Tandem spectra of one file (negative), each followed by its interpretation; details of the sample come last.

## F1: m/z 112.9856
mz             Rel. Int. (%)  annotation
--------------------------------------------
68.996         100            CF3- (CO2 lost)
112.986        4              C2F3O2- (precursor)
81.824         2
79.144         2
58.199         2
Call: [M-H]- of C2HF3O2; best candidate, uncertain: Trifluoroacetic acid, O=C(O)C(F)(F)F. Class: Carboxylic acids and derivatives. This scan alone may not settle the call. Confidence 0.51. Elutes at 8.5 min. Collision energy 57.
Candidates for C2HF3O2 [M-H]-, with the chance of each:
- 51% Trifluoroacetic acid, O=C(O)C(F)(F)F
- 9% 2,2-difluoro-2-hydroxyacetyl fluoride, O=C(F)C(O)(F)F
- 3% 3,3,4-trifluorodioxetane, FC1OOC1(F)F
- 37% none of these

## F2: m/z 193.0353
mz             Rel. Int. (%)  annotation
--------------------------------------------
72.993         100            C2HO3-
113.024        72             C5H5O3- (CH4O4 lost)
71.014         71             C3H3O2-
59.014         61             C2H3O2-
85.030         48             C4H5O2-
90.934         30
89.025         30             C3H5O3-
193.034        26             C6H9O7- (precursor)
101.024        25             C4H5O3- (C2H4O4 lost)
73.029         23             C3H5O2-
103.004        19             C3H3O4- (C3H6O3 lost)
110.932        8
Call: Tentatively 2,3,4,5-tetrahydroxy-6-oxohexanoic acid, O=CC(O)C(O)C(O)C(O)C(=O)O or a related isomer (C6H10O7, [M-H]-). Class: Organooxygen compounds. Confidence 0.54. Elutes at 8.5 min. Collision energy 57.
Candidates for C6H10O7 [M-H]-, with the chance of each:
- 54% 2,3,4,5-tetrahydroxy-6-oxohexanoic acid, O=CC(O)C(O)C(O)C(O)C(=O)O
- 15% Glucuronic acid, O=C(O)C1OC(O)C(O)C(O)C1O
- 4% 2,3,4-trihydroxy-3-(hydroxymethyl)-5-oxopentanoic acid, O=CC(O)C(O)(CO)C(O)C(=O)O
- 27% none of these

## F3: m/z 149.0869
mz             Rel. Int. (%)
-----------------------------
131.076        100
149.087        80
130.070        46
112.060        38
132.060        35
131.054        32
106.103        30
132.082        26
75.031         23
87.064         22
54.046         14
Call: Losses from the precursor: NH3 to 132.060, H2O to 131.076. No confident formula. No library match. Elutes at 8.6 min. Collision energy 57.

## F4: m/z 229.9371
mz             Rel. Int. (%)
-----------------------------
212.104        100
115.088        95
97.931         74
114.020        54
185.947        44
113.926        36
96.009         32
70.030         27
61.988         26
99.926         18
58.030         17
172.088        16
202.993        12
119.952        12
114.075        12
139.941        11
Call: Reads as inorganic or metal-containing ion. This scan alone may not settle the call. Confidence 0.78. Elutes at 8.6 min. Collision energy 57.

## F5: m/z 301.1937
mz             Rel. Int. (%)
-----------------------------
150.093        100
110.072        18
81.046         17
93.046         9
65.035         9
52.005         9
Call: The ion at 150.093 would be the monomer if this is a proton-bound dimer. No confident formula. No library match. Elutes at 8.6 min. Collision energy 57.

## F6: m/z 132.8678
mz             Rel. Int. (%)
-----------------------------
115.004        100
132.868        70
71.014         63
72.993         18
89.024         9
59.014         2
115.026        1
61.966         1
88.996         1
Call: No confident formula. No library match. The spectrum may be mixed. Elutes at 8.6 min. Collision energy 57.

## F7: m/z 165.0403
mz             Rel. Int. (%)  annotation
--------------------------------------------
75.009         100            C2H3O3- (C3H6O3 lost)
165.040        70             C5H9O6- (precursor)
59.014         12             C2H3O2- acetate or sugar cross-ring ion
147.030        12             C5H7O5- (H2O lost)
129.020        10             C5H5O4- (2 H2O lost)
72.993         8              C2HO3- (C3H8O3 lost)
71.014         8              C3H3O2- (C2H6O4 lost)
78.959         5
96.969         5
87.009         4              C3H3O3- (C2H6O3 lost)
110.975        3
101.025        3
86.974         3
64.050         3
104.918        2
Call: Likely Xylonic acid, O=C(O)C(O)C(O)C(O)CO (C5H10O6, [M-H]-). Confidence 0.76. Elutes at 8.6 min. Collision energy 57.
Candidates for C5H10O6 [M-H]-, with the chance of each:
- 76% Xylonic acid, O=C(O)C(O)C(O)C(O)CO
- 24% none of these

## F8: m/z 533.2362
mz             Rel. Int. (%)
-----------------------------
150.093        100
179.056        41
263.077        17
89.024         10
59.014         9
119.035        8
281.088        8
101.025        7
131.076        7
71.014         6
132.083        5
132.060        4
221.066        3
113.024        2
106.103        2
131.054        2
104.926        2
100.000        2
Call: No confident formula. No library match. Elutes at 8.6 min. Collision energy 57.

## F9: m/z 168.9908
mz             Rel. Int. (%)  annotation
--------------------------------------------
96.970         100            H2O4P- (C3H4O2 lost)
78.959         93             O3P- (C3H6O3 lost)
166.082        4
137.364        3
Call: Ion C3H6O6P-, likely [M-H]- of C3H7O6P; structure open. Confidence 0.98. Elutes at 8.6 min. Collision energy 57.
Candidates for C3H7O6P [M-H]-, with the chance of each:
- 30% Glyceraldehyde 3-phosphate, O=CC(O)COP(=O)(O)O
- 21% Dihydroxyacetone phosphate, O=C(CO)COP(=O)(O)O
- 7% 2-phosphonooxypropanoic acid, CC(OP(=O)(O)O)C(=O)O
- 42% none of these

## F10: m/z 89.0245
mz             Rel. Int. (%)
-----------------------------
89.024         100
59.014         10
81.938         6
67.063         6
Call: Ion C3H5O3-, likely [M-H]- of C3H6O3; structure open. Elutes at 8.6 min. Collision energy 57.

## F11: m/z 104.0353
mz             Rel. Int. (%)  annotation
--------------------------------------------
74.025         100            C2H4NO2- glycinate
72.009         67             C2H2NO2- (CH4O lost)
104.035        44             C3H6NO3- (precursor)
67.118         5
55.484         5
80.645         5
Call: Likely SERINE, NC(CO)C(=O)O (C3H7NO3, [M-H]-). Class: Carboxylic acids and derivatives. Confidence 0.89. Elutes at 8.6 min. Collision energy 57.
Candidates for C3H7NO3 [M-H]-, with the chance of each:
- 89% SERINE, NC(CO)C(=O)O
- 11% none of these

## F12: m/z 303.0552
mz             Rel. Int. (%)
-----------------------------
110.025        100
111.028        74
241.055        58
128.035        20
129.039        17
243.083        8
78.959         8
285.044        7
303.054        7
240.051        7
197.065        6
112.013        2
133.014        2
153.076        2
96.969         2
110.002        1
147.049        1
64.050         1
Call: Ion formula C11H12NO9-; adduct and structure open. What was isolated is the M+1 isotope of that ion. Elutes at 8.6 min. Collision energy 57.

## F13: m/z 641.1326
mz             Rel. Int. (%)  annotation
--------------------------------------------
110.025        100            C5H4NO2-
302.052        65             C11H12NO9-
240.051        52             C10H10NO6-
320.063        22             C11H14NO10-
128.035        18             C5H6NO3-
111.009        10             C5H3O3-
217.770        5
86.025         5              C3H4NO2-
172.061        4
284.041        4
302.685        3
196.062        2
216.051        2
546.219        2
302.092        2
110.001        2
58.011         2
302.085        1
Call: Tentative composition C22H29N2O20-. Class: Carboxylic acids and derivatives. Confidence 0.76. Elutes at 8.6 min. Collision energy 57.

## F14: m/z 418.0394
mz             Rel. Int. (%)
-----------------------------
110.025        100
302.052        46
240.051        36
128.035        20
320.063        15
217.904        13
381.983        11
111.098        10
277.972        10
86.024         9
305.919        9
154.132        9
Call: Losses from the precursor: H3PO4 to 320.063. No confident formula. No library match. Elutes at 8.6 min. Collision energy 57.

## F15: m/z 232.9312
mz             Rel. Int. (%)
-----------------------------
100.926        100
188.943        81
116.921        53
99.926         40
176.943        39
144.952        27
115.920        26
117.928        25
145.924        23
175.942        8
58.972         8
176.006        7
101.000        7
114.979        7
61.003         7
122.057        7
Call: Reads as inorganic or metal-containing ion. Confidence 0.80. Elutes at 8.6 min. Collision energy 57.

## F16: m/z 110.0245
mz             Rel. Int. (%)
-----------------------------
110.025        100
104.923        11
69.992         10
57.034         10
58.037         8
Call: Ion formula C5H4NO2-; adduct and structure open. Possibly formed in the source. Elutes at 8.6 min. Collision energy 57.

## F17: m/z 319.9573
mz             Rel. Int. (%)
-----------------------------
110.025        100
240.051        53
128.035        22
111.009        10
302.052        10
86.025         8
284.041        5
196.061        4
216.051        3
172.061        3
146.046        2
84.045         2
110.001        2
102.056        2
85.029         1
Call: No confident formula. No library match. The spectrum may be mixed. Elutes at 8.7 min. Collision energy 57.

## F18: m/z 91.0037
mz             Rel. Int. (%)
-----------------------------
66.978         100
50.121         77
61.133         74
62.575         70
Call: Tentative composition C2H3O4-. This scan alone may not settle the call. Much of the strong signal is not assigned to this ion. Elutes at 8.7 min. Collision energy 57.

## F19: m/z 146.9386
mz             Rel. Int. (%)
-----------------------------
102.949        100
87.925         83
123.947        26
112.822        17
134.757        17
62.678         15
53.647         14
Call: Reads as inorganic or metal-containing ion. Confidence 0.80. Elutes at 8.7 min. Collision energy 57.

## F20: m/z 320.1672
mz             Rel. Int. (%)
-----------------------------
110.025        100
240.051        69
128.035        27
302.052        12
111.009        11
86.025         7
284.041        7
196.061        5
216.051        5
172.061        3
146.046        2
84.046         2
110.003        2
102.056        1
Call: No confident formula. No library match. The spectrum may be mixed. Elutes at 8.7 min. Collision energy 57.

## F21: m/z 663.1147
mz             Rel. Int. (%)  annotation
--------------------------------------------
342.044        100            C11H13NNaO10-
166.049        35             C6H9NNaO3-
194.043        28             C7H9NNaO4-
238.033        12             C8H9NNaO6-
168.028        9              C5H7NNaO4-
110.025        5              C5H4NO2-
111.009        5              C5H3O3-
98.025         3
349.918        2
244.779        2
76.027         2
Call: Tentative composition C22H28N2NaO20-. Another ion of the same compound would help confirm this. Confidence 0.75. Elutes at 8.7 min. Collision energy 57.

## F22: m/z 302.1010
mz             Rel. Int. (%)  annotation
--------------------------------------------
110.025        100            C5H4NO2-
240.051        47
128.035        24             C5H6NO3-
284.041        6
196.062        5              C9H10NO4-
111.009        4
242.080        2
110.046        2
146.046        2
78.959         1
Call: Ion formula C9H21NO8P-; adduct and structure open. Class: Organic phosphoric acids and derivatives. This scan alone may not settle the call. Confidence 0.98. The spectrum may be mixed. Elutes at 8.7 min. Collision energy 57.
Candidates, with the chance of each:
- 25% Glycero-3-phosphocholine, C[N+](C)(C)CCOP(=O)([O-])OCC(O)CO as [M+HCOO]-
- 8% CN(C)CCOP(=O)(O)OCC(O)CO as [M+CH3COO]-
- 4% beta-glycerylphosphocholine, C[N+](C)(C)CCOP(=O)([O-])OC(CO)CO as [M+HCOO]-
- 63% none of these

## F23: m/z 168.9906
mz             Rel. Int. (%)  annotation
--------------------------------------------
96.970         100            H2O4P- (C3H4O2 lost)
78.959         95             O3P- (C3H6O3 lost)
Call: [M-H]- of C3H7O6P; best candidate, uncertain: Glyceraldehyde 3-phosphate, O=CC(O)COP(=O)(O)O. Confidence 0.61. Elutes at 8.7 min. Collision energy 57.
Candidates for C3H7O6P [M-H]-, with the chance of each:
- 61% Glyceraldehyde 3-phosphate, O=CC(O)COP(=O)(O)O
- 39% none of these

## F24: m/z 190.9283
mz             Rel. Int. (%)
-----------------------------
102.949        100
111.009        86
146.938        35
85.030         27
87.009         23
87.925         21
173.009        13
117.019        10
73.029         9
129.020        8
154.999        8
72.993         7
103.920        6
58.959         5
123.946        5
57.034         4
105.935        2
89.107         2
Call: Reads as inorganic or metal-containing ion. Confidence 0.80. Elutes at 8.7 min. Collision energy 57.

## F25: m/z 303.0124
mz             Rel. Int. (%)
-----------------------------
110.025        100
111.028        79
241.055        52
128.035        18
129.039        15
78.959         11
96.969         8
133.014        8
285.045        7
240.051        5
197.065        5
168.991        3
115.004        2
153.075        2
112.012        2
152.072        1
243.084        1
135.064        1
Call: Tentative composition C7H12O11P-. Much of the strong signal is not assigned to this ion. The spectrum may be mixed. Elutes at 8.7 min. Collision energy 57.

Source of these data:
Species: Homo sapiens; Rickettsia parkeri
MS platform: Thermo Q Exactive HF hybrid Orbitrap
This injection: treatment: Rickettsia parkeri infection; strain: A549; material: A549 cells; time: 4 days; genotype: Rickettsia parkeri & human
Project: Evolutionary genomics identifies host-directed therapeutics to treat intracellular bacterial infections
